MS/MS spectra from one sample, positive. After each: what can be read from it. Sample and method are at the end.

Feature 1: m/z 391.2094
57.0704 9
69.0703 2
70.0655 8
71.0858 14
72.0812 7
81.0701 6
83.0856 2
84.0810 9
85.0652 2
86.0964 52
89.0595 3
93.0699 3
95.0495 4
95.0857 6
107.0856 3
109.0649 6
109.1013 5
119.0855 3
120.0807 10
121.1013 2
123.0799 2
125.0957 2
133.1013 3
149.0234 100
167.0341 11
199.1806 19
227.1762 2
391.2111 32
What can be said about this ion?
By mass alone: 120.0807 C8H10N+, 109.1013 C8H13+, 95.0857 C7H11+, 86.0964 C5H12N+, 84.0810 C5H10N+, 81.0701 C6H9+, 72.0812 C4H10N+, 71.0858 C5H11+, 70.0655 C4H8N+, 57.0704 C4H9+. Commonly read as 86.0964 (leucine or isoleucine immonium), though other structures fit. Formula: undetermined. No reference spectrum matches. Retention 192 s.

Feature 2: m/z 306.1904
81.0701 8 C6H9+
93.0699 15 C7H9+
95.0855 18 C7H11+
97.0648 7 C6H9O+
107.0856 8 C8H11+
109.0648 11 C7H9O+
121.0648 32 C8H9O+
133.1013 7 C10H13+
138.0910 8
139.0752 10 C8H11O2+
147.1168 14 C11H15+
161.1325 7 C12H17+
164.0705 7 C9H10NO2+
169.1222 8 C10H17O2+
171.1165 8 C13H15+
175.1116 12 C12H15O+
180.1019 100
181.1054 20
189.1275 14 C13H17O+
193.1222 20 C12H17O2+
199.1113 15
207.1385 11 C13H19O2+ (loss of CH9NO4)
211.1329 34 C12H19O3+ (loss of C2H9NO3)
217.1224 53 C14H17O2+ (loss of H11NO4)
229.1429 7 C12H21O4+ (loss of C2H7NO2)
235.1329 48 C14H19O3+ (loss of H9NO3)
253.1430 35 C14H21O4+ (loss of 2 H2O + NH3)
271.1530 13 C14H23O5+ (loss of H2O + NH3)
Which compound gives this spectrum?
C14H28NO6+; most likely C14H24O6 as [M+NH4]+. No structure assigned. (p = 0.98). Retention 193 s.
Ranked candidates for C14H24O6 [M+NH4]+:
- 3,10-dihydroxy-4,9-dimethyldodec-6-enedioic acid, CC(CC=CCC(C)C(O)CC(=O)O)C(O)CC(=O)O: 29%
- something else: 71%

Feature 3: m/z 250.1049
67.0546 2 C5H7+
69.0703 4 C5H9+
75.0265 3
84.0807 3 C5H10N+
105.0697 3 C8H9+
136.0368 27 C5H7NNaO2+
137.0466 3 C7H7NO2+•
137.0828 3 C8H11NO+•
167.9885 3
174.0584 6
250.1051 100 C11H17NNaO4+ (precursor)
Best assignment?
Best ion formula, uncertain: C11H17NNaO4+. (p = 0.87). Retention 193 s.

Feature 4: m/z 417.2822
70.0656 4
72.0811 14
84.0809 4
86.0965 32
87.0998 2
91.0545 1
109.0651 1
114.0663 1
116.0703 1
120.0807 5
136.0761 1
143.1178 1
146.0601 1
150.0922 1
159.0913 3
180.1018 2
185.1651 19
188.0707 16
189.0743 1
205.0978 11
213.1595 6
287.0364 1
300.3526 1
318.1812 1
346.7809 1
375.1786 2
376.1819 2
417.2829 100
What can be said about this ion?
By mass alone: 159.0913 C10H11N2+, 120.0807 C8H10N+, 86.0965 C5H12N+, 84.0809 C5H10N+, 72.0811 C4H10N+, 70.0656 C4H8N+. Commonly read as 120.0807 (phenylalanine immonium), 86.0965 (leucine or isoleucine immonium), though other structures fit. Formula: undetermined. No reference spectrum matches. Retention 194 s.

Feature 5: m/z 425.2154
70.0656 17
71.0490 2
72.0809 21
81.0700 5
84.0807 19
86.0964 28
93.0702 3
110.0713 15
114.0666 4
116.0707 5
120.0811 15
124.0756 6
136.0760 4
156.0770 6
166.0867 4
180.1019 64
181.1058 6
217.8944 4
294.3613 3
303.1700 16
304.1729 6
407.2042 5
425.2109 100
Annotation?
By mass alone: 136.0760 C8H10NO+, 120.0811 C8H10N+, 116.0707 C5H10NO2+, 86.0964 C5H12N+, 84.0807 C5H10N+, 81.0700 C6H9+, 72.0809 C4H10N+, 70.0656 C4H8N+. Commonly read as 120.0811 (phenylalanine immonium), 86.0964 (leucine or isoleucine immonium), 84.0807 (lysine or pipecolate immonium), though other structures fit. Formula: undetermined. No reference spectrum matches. Retention 196 s.

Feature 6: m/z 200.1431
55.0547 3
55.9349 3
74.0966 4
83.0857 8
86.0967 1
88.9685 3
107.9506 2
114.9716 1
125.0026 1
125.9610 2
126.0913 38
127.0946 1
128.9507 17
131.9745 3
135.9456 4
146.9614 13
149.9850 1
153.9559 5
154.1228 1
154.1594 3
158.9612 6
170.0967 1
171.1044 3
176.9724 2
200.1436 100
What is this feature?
Reads as inorganic or metal-containing ion. This scan alone may not settle the call. (p = 0.78). Retention 196 s.

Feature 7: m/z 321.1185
55.0548 7 C4H7+
72.0812 15 C4H10N+
81.0699 24 C6H9+
83.0493 7 C5H7O+
84.0809 14 C5H10N+
86.0966 37 C5H12N+
93.0700 17 C7H9+
95.0857 16 C7H11+
107.0855 13 C8H11+
108.0808 14 C7H10N+
121.1013 18 C9H13+
123.1170 12
126.0911 7 C7H12NO+
136.0762 6 C8H10NO+
162.0552 14 C9H8NO2+
164.0459 17 C7H6N3O2+
168.1021 15 C9H14NO2+
180.0403 27 C7H6N3O3+
196.0967 47 C10H14NO3+
208.0344 10 C8H6N3O4+
257.1027 12 C13H13N4O2+ (loss of CH2O2 + H2O)
257.1286 18
258.1122 12 C13H14N4O2+•
274.1916 13
275.1133 100 C13H15N4O3+ (loss of CH2O2)
275.1403 7
303.1333 7
321.1190 38 C14H17N4O5+ (precursor)
Best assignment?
C14H17N4O5+; most likely C14H16N4O5 as [M+H]+. No structure assigned. Likely class: Carboxylic acids and derivatives. This scan alone may not settle the call. (p = 0.81). Retention 196 s.

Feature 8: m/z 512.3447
70.0655 64 C4H8N+
72.0811 12 C4H10N+
84.0447 2
84.0809 11 C5H10N+
86.0965 77 C5H12N+
110.0714 10 C5H8N3+
116.0710 2
120.0808 13 C8H10N+
129.1024 10 C6H13N2O+
136.0762 6 C8H10NO+
157.1339 3
169.0984 2
169.1339 3
173.1285 13 C8H17N2O2+
180.1023 2
183.1503 3
184.0734 3
185.1287 11 C9H17N2O2+
187.1445 2
201.1235 2
211.1449 3
215.1392 100 C10H19N2O3+
216.1412 3
229.1538 2
327.1330 2
Best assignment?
Best ion formula, uncertain: C25H46N5O6+. (p = 0.59). Retention 197 s.

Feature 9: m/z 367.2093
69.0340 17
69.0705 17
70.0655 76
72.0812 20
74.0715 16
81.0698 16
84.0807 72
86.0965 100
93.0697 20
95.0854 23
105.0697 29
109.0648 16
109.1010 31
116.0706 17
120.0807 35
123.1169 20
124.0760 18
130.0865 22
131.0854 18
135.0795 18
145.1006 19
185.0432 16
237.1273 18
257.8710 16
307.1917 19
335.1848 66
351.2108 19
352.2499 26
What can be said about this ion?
Neutral losses: CH4O to 335.1848. By mass alone: 145.1006 C11H13+, 131.0854 C10H11+, 130.0865 C6H12NO2+, 124.0760 C7H10NO+, 123.1169 C9H15+, 120.0807 C8H10N+, 116.0706 C5H10NO2+, 109.1010 C8H13+, 105.0697 C8H9+, 95.0854 C7H11+, 93.0697 C7H9+, 86.0965 C5H12N+, 84.0807 C5H10N+, 81.0698 C6H9+, 74.0715 C2H8N3+, 72.0812 C4H10N+, 70.0655 C4H8N+, 69.0705 C5H9+, 69.0340 C4H5O+. Commonly read as 120.0807 (phenylalanine immonium), 86.0965 (leucine or isoleucine immonium), 84.0807 (lysine or pipecolate immonium), though other structures fit. Formula: undetermined. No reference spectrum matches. Retention 197 s.

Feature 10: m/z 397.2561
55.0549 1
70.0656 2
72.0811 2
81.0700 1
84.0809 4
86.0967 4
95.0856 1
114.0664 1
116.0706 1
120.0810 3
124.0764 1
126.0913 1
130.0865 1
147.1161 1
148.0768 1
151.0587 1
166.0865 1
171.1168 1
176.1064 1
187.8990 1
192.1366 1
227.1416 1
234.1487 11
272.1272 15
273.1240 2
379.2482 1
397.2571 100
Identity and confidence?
By mass alone: 130.0865 C6H12NO2+, 124.0764 C7H10NO+, 120.0810 C8H10N+, 116.0706 C5H10NO2+, 86.0967 C5H12N+, 84.0809 C5H10N+, 81.0700 C6H9+, 72.0811 C4H10N+, 70.0656 C4H8N+, 55.0549 C4H7+. Commonly read as 120.0810 (phenylalanine immonium), 86.0967 (leucine or isoleucine immonium), 84.0809 (lysine or pipecolate immonium), though other structures fit. Formula: undetermined. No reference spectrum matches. Retention 197 s.

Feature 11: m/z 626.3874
56.0502 6 C3H6N+
70.0653 85 C4H8N+
72.0811 42 C4H10N+
84.0446 8 C4H6NO+
84.0809 22 C5H10N+
86.0965 100 C5H12N+
104.0528 6
110.0712 12 C5H8N3+
118.1170 4
120.0808 29 C8H10N+
127.0866 6 C6H11N2O+
129.1025 21 C6H13N2O+
130.0863 6 C6H12NO2+
136.0764 9 C8H10NO+
147.1118 5
155.0817 20 C7H11N2O2+
157.1340 9 C8H17N2O+
171.1118 7
201.1243 7 C9H17N2O3+
212.1036 48 C9H14N3O3+
215.1402 6 C10H19N2O3+
229.1547 12 C11H21N2O3+
297.1908 42
325.1868 31
367.0327 6
429.7070 7
438.2670 9 C16H36N7O7+
570.0613 6
Best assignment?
[M+H]+ of C29H51N7O8; a weak lead is CCC(C)C(NC(=O)CNC(=O)C(CC(C)C)NC(=O)C1CCCN1)C(=O)NC(C(=O)NCC(=O)NCC(=O)O)C(C)CC or something close to it. Likely class: Polypeptides. (p = 0.51). Retention 198 s.

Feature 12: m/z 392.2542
57.0704 5 C4H9+
70.0654 3
71.0858 5 C5H11+
81.0702 3
84.0809 4
86.0965 100 C5H12N+
87.0996 3
93.0698 4 C7H9+
107.0855 3
109.0649 3
120.0809 17 C8H10N+
121.1011 3
135.1169 4 C10H15+
149.0235 36 C8H5O3+
150.0266 4
166.0863 4
167.0340 4
199.1806 39 C11H23N2O+
227.1757 14 C12H23N2O2+
233.1658 7 C14H21N2O+
279.1691 4 C15H23N2O3+
Best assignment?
[M+H]+ of C21H33N3O4; a weak lead is Leu-Leu-Phe, CC(C)CC(N)C(=O)NC(CC(C)C)C(=O)NC(Cc1ccccc1)C(=O)O or something close to it. Likely class: Polypeptides. (p = 0.52). Retention 200 s.
Ranked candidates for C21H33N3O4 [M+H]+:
- Leu-Leu-Phe, CC(C)CC(N)C(=O)NC(CC(C)C)C(=O)NC(Cc1ccccc1)C(=O)O: 23%
- Leu-Ile-Phe, CCC(C)C(NC(=O)C(N)CC(C)C)C(=O)NC(Cc1ccccc1)C(=O)O: 10%
- Ile-Leu-Phe, CCC(C)C(N)C(=O)NC(CC(C)C)C(=O)NC(Cc1ccccc1)C(=O)O: 6%
- Ile-Ile-Phe, CCC(C)C(N)C(=O)NC(C(=O)NC(Cc1ccccc1)C(=O)O)C(C)CC: 6%
- something else: 55%

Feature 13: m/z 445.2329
69.0702 2
70.0655 9 C4H8N+
72.0810 47 C4H10N+
84.0809 4 C5H10N+
86.0965 100 C5H12N+
107.0860 2
110.0712 4
114.0664 3
118.0866 4 C5H12NO2+
120.0811 4 C8H10N+
132.1019 5 C6H14NO2+
136.0752 3
137.0597 32 C8H9O2+
139.1019 2
143.1181 2
173.1288 41 C8H17N2O2+
179.0706 13 C10H11O3+
180.1019 4
199.1816 3
201.1232 33 C9H17N2O3+
226.1225 3
245.1864 20 C12H25N2O3+
250.1435 71 C14H20NO3+
267.1702 54 C14H23N2O3+
296.1980 3
397.4603 3
433.1404 2
445.2322 22 C24H33N2O6+ (precursor)
Best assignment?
[M+H]+ of C24H32N2O6; best candidate, uncertain: JBIR-94, COc1cc(CCC(=O)NCCCCNC(=O)CCc2ccc(O)c(OC)c2)ccc1O. Likely class: Phenols. (p = 0.60). Retention 201 s.
Ranked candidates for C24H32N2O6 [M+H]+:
- JBIR-94, COc1cc(CCC(=O)NCCCCNC(=O)CCc2ccc(O)c(OC)c2)ccc1O: 60%
- COc1ccc(CCC(=O)NCCCCNC(=O)CCc2ccc(OC)c(O)c2)cc1O (in silico): 3%
- something else: 37%

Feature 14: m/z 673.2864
70.0655 44 C4H8N+
72.0811 33 C4H10N+
84.0811 8 C5H10N+
86.0966 72 C5H12N+
110.0718 12 C5H8N3+
120.0810 17 C8H10N+
136.0756 7 C8H10NO+
163.0600 13
164.0690 5 C7H11NNaO2+
173.1285 5 C8H17N2O2+
187.1441 8 C9H19N2O2+
199.1815 6 C11H23N2O+
201.1239 5
204.0627 8
205.0712 31
227.0555 5
227.1755 6 C12H23N2O2+
285.1589 5
319.1046 8
329.1472 30
343.1667 41
344.1729 100 C20H23N3NaO+
345.1751 8
361.1158 53
393.1434 5
501.1871 21
641.2599 20 C33H38N4NaO8+ (loss of CH4O)
673.2836 30 C34H42N4NaO9+ (precursor)
What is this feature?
Best ion formula, uncertain: C34H42N4NaO9+. This scan alone may not settle the call. (p = 0.71). Retention 202 s.

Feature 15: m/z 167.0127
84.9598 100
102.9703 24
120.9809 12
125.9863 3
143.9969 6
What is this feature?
Reads as inorganic or metal-containing ion. (p = 0.80). Retention 203 s.

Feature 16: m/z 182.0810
72.0811 17
72.9374 6
90.9476 3
113.9637 57
131.9743 30
136.0757 90 C8H10NO+ (loss of CH2O2)
137.0794 3
141.9586 9
159.9692 14
164.0707 100 C9H10NO2+ (loss of H2O)
165.0743 4
Which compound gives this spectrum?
Best ion formula, uncertain: C9H12NO3+. (p = 0.68). Retention 203 s.
Ranked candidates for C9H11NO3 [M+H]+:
- Tyrosine, NC(Cc1ccc(O)cc1)C(=O)O: 12%
- something else: 88%

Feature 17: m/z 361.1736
67.0547 3 C5H7+
69.0703 4 C5H9+
79.0544 3 C6H7+
81.0701 12 C6H9+
83.0857 3 C6H11+
84.0810 3 C5H10N+
86.0966 5 C5H12N+
91.0542 3 C7H7+
93.0699 5 C7H9+
95.0491 3 C6H7O+
95.0856 6 C7H11+
107.0855 4 C8H11+
109.0649 3 C7H9O+
109.1012 5 C8H13+
119.0858 4 C9H11+
121.1012 4 C9H13+
123.0804 3 C8H11O+
125.0964 3 C8H13O+
137.0959 6 C9H13O+
147.1173 5 C11H15+
148.0732 7 C7H11NNaO+
156.1020 4 C8H14NO2+
165.1271 3 C11H17O+
173.1172 4 C9H17O3+
204.0633 50 C9H11NNaO3+
291.1946 6
309.2059 6
361.1734 100 C17H26N2NaO5+ (precursor)
What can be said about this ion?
Best ion formula, uncertain: C17H26N2NaO5+. Another ion of the same compound would help confirm this. (p = 0.82). Retention 203 s.

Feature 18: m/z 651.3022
70.0653 53 C4H8N+
72.0811 33 C4H10N+
84.0808 20 C5H10N+
86.0965 100 C5H12N+
102.0548 6 C4H8NO2+
105.0494 6
110.0715 13 C5H8N3+
120.0809 21 C8H10N+
124.0759 7 C7H10NO+
129.1020 6 C6H13N2O+
136.0760 8 C8H10NO+
140.0709 27 C7H10NO2+
166.0867 43 C9H12NO2+
174.0552 9 C10H8NO2+
185.1651 6 C10H21N2O+
201.1252 6
204.0659 10 C11H10NO3+
220.9568 7
285.1247 7 C16H17N2O3+
311.8870 6
337.1183 61 C19H17N2O4+
338.1259 13 C19H18N2O4+•
339.1337 24 C19H19N2O4+
371.1587 12 C20H23N2O5+
478.1987 26
510.2224 7 C27H32N3O7+
519.6843 7
619.2743 9 C33H39N4O8+ (loss of CH4O)
Identity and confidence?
C34H43N4O9+; most likely C34H42N4O9 as [M+H]+. No structure assigned. (p = 0.82). Retention 204 s.

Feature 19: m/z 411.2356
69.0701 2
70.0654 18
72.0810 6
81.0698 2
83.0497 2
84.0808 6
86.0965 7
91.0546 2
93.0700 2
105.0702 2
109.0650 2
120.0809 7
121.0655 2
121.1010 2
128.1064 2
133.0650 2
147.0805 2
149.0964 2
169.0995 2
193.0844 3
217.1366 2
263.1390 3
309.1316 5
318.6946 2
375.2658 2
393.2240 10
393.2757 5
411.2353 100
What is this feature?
Neutral losses: H2O to 393.2240. By mass alone: 149.0964 C10H13O+, 121.1010 C9H13+, 121.0655 C8H9O+, 120.0809 C8H10N+, 109.0650 C7H9O+, 105.0702 C8H9+, 93.0700 C7H9+, 91.0546 C7H7+, 86.0965 C5H12N+, 84.0808 C5H10N+, 83.0497 C5H7O+, 81.0698 C6H9+, 72.0810 C4H10N+, 70.0654 C4H8N+, 69.0701 C5H9+. Commonly read as 120.0809 (phenylalanine immonium), 86.0965 (leucine or isoleucine immonium), 84.0808 (lysine or pipecolate immonium), though other structures fit. Formula: undetermined. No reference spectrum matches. Retention 204 s.
